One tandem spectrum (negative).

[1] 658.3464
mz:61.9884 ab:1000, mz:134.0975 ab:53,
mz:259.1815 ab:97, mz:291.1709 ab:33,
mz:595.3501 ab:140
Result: No confident formula. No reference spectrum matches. RT 743 s. CE 30.

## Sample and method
Mass spectrometer: Thermo Scientific Q Exactive Plus
